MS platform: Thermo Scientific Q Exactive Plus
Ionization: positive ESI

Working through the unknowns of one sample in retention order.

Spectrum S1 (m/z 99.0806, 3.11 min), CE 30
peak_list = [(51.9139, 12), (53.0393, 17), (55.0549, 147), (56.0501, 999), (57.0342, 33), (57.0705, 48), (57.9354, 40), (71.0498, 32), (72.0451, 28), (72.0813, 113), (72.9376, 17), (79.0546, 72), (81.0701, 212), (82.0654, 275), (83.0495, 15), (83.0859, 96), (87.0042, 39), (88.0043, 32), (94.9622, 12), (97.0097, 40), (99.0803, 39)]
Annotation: Ion C6H11O+, likely [M+H]+ of C6H10O; structure open. Much of the strong signal is not assigned to this ion. The spectrum may be mixed.

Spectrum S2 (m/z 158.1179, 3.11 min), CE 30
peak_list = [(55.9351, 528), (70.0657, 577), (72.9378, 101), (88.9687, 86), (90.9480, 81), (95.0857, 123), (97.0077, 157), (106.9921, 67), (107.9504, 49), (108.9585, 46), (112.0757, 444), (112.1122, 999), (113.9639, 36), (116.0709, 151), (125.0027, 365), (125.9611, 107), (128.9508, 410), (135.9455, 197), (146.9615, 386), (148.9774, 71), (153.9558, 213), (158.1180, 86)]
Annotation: Ion formula C8H16NO2+; adduct and structure open. The spectrum may be mixed.

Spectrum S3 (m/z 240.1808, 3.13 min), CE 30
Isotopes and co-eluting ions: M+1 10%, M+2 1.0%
peak_list = [(52.0597, 17), (70.0078, 27), (73.0288, 20), (89.0597, 597, "C4H9O2+"), (89.9641, 17), (90.0632, 48), (103.0391, 25), (107.0703, 68, "C4H11O3+ (*OCCOCCO)"), (124.8688, 16), (133.0858, 325), (134.0896, 27), (151.0968, 40), (177.1120, 71, "C8H17O4+ loss of C2H9NO"), (195.1227, 999, "C8H19O5+ loss of C2H7N"), (196.1259, 32), (231.2865, 17), (234.7769, 17)]
Annotation: [M+NH4]+ of C10H22O5, probably 3,6,9,12-Tetraoxatetradecan-1-ol, CCOCCOCCOCCOCCO. Class: Organooxygen compounds. (p = 0.73).
Chance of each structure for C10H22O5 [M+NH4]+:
3,6,9,12-Tetraoxatetradecan-1-ol, CCOCCOCCOCCOCCO (73%)
not listed (27%)

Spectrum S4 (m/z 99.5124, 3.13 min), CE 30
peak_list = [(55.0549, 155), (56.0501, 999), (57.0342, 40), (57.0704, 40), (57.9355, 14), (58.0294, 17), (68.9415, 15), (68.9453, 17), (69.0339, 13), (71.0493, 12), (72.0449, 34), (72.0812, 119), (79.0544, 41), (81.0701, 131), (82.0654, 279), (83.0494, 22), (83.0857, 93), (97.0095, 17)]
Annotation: No formula scored well. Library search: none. The spectrum may be mixed.

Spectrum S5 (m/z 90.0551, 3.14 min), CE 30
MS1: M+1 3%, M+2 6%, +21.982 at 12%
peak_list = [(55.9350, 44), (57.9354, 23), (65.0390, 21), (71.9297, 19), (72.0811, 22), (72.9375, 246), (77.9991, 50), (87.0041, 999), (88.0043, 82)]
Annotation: Ion formula C3H8NO2+; adduct and structure open. Much of the strong signal is not assigned to this ion.

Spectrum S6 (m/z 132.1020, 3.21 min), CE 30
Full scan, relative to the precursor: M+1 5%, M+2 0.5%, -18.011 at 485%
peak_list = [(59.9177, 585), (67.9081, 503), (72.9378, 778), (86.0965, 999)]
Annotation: Ion formula C6H14NO2+; adduct and structure open. May be an in-source fragment. Much of the strong signal is not assigned to this ion.

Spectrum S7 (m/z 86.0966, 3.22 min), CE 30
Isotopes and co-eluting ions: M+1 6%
peak_list = [(57.0579, 68), (58.0657, 57, "C3H8N+ loss of C2H4"), (59.0496, 29), (68.0498, 44), (69.0340, 285), (69.0704, 266, "C5H9+ loss of NH3"), (86.0965, 999, "precursor")]
Annotation: Ion formula C5H12N+; adduct and structure open. May be an in-source fragment. (p = 1.00)

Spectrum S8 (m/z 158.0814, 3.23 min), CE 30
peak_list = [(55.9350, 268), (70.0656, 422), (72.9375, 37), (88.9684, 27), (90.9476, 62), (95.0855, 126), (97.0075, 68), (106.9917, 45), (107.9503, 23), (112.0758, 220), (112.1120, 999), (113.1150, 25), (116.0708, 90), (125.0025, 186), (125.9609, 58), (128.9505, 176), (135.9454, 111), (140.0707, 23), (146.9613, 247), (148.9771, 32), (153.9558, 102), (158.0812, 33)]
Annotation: Ion formula C7H12NO3+; adduct and structure open. A better scan would help confirm this. Much of the strong signal is not assigned to this ion. The spectrum may be mixed.

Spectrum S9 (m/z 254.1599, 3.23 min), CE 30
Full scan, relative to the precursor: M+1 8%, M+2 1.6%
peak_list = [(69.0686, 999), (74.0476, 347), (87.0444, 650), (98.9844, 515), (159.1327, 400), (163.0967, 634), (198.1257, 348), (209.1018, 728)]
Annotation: Ion formula C10H24NO6+; adduct and structure open.

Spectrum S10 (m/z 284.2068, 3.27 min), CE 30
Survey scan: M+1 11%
peak_list = [(50.0808, 95), (57.0708, 109, "C4H9+"), (71.0861, 158, "C5H11+"), (89.0597, 693, "C4H9O2+"), (97.1010, 140, "C7H13+"), (103.0391, 157, "C4H7O3+"), (133.0857, 366), (153.1139, 120), (159.1380, 176, "C9H19O2+"), (165.0219, 93), (177.1119, 152), (193.8175, 114), (238.0112, 109), (239.1488, 999, "C10H23O6+ loss of C2H7N")]
Annotation: Ion C12H30NO6+, likely [M+NH4]+ of C12H26O6; structure open. Class: Organooxygen compounds. A better scan would help confirm this. (p = 0.86).
Chance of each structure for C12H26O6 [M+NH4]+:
3,6,9,12,15-Pentaoxaheptadecan-1-ol, CCOCCOCCOCCOCCOCCO (49%)
not listed (51%)

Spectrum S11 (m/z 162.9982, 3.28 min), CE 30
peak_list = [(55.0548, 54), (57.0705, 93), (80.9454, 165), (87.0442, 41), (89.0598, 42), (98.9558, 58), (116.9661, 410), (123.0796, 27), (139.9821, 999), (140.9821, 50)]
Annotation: Reads as inorganic or metal-containing ion. (p = 0.80) The spectrum may be mixed.

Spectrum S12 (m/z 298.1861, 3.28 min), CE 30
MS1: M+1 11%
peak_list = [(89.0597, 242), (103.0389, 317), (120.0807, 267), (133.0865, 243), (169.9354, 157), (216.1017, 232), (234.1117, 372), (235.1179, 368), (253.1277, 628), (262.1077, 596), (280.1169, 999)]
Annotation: Ion formula C12H28NO7+; adduct and structure open. A better scan would help confirm this.

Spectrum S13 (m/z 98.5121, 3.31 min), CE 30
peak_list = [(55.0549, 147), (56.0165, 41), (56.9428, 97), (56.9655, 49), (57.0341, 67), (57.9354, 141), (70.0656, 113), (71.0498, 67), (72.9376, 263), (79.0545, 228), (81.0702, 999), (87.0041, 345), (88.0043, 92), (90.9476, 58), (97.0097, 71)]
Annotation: No formula scored well. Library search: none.

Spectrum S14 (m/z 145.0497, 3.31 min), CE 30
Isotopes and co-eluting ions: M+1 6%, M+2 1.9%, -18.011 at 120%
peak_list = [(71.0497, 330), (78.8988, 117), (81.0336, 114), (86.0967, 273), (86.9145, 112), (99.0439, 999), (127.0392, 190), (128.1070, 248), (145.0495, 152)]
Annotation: Neutral losses: H2O to 127.0392, CH2O2 to 99.0439, CH2O2 + H2O to 81.0336, C2H2O3 to 71.0497. Low-mass fragments fit 127.0392 C6H7O3+, 81.0336 C5H5O+, 71.0497 C4H7O+. No formula scored well. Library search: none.

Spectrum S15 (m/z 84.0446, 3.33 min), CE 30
peak_list = [(55.0548, 32), (56.0501, 455, "C3H6N+ loss of CO"), (69.9815, 30), (84.0446, 999, "precursor")]
Annotation: Ion C4H6NO+, likely [M+H]+ of C4H5NO; structure open. A better scan would help confirm this. (p = 0.75) The spectrum may be mixed.

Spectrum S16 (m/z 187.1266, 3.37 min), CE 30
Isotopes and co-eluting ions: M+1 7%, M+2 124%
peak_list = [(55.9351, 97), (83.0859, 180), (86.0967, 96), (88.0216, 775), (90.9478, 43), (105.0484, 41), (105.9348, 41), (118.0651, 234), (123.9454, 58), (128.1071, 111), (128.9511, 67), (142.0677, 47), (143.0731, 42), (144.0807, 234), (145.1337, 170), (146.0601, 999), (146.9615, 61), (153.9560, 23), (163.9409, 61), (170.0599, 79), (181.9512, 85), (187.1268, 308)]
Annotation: Ion formula C9H19N2S+; adduct and structure open. A better scan would help confirm this. Much of the strong signal is not assigned to this ion.

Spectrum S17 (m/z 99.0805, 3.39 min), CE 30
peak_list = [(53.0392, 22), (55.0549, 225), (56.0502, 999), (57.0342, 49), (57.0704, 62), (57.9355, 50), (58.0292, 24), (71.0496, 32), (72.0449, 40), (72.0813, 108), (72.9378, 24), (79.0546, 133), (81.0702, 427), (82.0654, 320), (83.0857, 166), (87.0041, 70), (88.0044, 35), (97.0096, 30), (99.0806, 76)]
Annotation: Ion formula C6H11O+; adduct and structure open. The spectrum may be mixed.

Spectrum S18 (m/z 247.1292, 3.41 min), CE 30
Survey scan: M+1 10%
peak_list = [(56.0502, 259, "C3H6N+"), (61.0113, 124), (69.0706, 85, "C5H9+"), (70.0294, 91, "C3H4NO+"), (70.0657, 188, "C4H8N+"), (86.0967, 999, "C5H12N+"), (88.0393, 545, "C3H6NO2+"), (104.0528, 762), (110.0237, 66, "C5H4NO2+"), (116.0707, 939, "C5H10NO2+"), (124.0403, 57, "C6H6NO2+"), (132.1019, 642, "C6H14NO2+"), (141.1022, 259, "C7H13N2O+"), (156.1023, 141, "C8H14NO2+ loss of C2H5NO3"), (166.0865, 285, "C9H12NO2+ loss of CH7NO3"), (182.0807, 65, "C9H12NO3+ loss of CH7NO2"), (183.1128, 92, "C9H15N2O2+ loss of CH2O2 + H2O"), (187.1077, 153, "C8H15N2O3+ loss of C2H4O2"), (201.1235, 900, "C9H17N2O3+ loss of CH2O2"), (212.0921, 195, "C10H14NO4+ loss of H2O + NH3"), (230.0481, 58), (247.1294, 204, "precursor")]
Annotation: [M+H]+ of C10H18N2O5; a weak lead is Asp-Ile, CCC(C)C(NC(=O)C(N)CC(=O)O)C(=O)O or something close to it. Class: Carboxylic acids and derivatives. (p = 0.62).
Chance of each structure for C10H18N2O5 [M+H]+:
Asp-Ile, CCC(C)C(NC(=O)C(N)CC(=O)O)C(=O)O (62%)
aspartylleucine, CC(C)CC(NC(=O)C(N)CC(=O)O)C(=O)O (11%)
not listed (27%)

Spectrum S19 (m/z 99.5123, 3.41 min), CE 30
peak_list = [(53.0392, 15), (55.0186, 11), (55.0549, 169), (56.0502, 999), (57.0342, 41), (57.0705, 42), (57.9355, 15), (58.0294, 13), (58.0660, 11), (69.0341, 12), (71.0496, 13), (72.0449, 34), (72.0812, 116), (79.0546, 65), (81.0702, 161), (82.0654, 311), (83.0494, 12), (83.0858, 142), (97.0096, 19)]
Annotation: No formula scored well. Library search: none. The spectrum may be mixed.

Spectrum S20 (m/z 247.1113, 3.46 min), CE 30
peak_list = [(50.9421, 39), (56.0501, 322, "C3H6N+"), (61.0113, 103, "C2H5S+"), (69.0705, 49, "C5H9+"), (70.0291, 60, "C3H4NO+"), (70.0656, 161, "C4H8N+"), (72.0815, 40, "C4H10N+"), (74.0242, 50, "C2H4NO2+"), (86.0966, 541, "C5H12N+"), (88.0392, 208, "C3H6NO2+"), (104.0528, 698, "C4H10NS+"), (116.0706, 999, "C5H10NO2+"), (132.1022, 308, "C6H14NO2+"), (141.1021, 126, "C7H13N2O+"), (155.1182, 40, "C8H15N2O+ loss of C2H4O2S"), (163.8563, 39), (166.0863, 63, "C9H12NO2+ loss of CH7NOS"), (187.1078, 48, "C8H15N2O3+ loss of C2H4S"), (199.1084, 49, "C9H15N2O3+ loss of CH4S"), (201.1233, 415, "C9H17N2O3+ loss of CH2S"), (212.0920, 71), (247.1090, 185, "precursor")]
Annotation: [M+H]+ of C10H18N2O3S; a weak lead is Methionylproline, CSCCC(N)C(=O)N1CCCC1C(=O)O or something close to it. Class: Carboxylic acids and derivatives. (p = 0.68) The spectrum may be mixed.
Chance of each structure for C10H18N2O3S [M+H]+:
Methionylproline, CSCCC(N)C(=O)N1CCCC1C(=O)O (68%)
not listed (32%)

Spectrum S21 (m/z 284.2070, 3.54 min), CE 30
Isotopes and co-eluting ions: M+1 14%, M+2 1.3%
peak_list = [(57.0704, 113, "C4H9+"), (70.0657, 71), (71.0860, 88, "C5H11+"), (89.0598, 567, "C4H9O2+"), (133.0858, 488), (159.1377, 70, "C9H19O2+"), (218.2521, 74), (239.1489, 999, "C10H23O6+ loss of C2H7N")]
Annotation: Ion C12H30NO6+, likely [M+NH4]+ of C12H26O6; structure open. Class: Organooxygen compounds. A better scan would help confirm this. (p = 0.86).
Chance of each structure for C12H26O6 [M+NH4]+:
3,6,9,12,15-Pentaoxaheptadecan-1-ol, CCOCCOCCOCCOCCOCCO (49%)
not listed (51%)

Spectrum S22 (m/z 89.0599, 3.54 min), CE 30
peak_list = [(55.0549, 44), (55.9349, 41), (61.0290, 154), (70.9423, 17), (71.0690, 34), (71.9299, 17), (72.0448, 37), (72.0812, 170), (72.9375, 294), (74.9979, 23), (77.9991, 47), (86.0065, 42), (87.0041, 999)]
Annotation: Ion formula C4H9O2+; adduct and structure open. A better scan would help confirm this. Much of the strong signal is not assigned to this ion. The spectrum may be mixed.
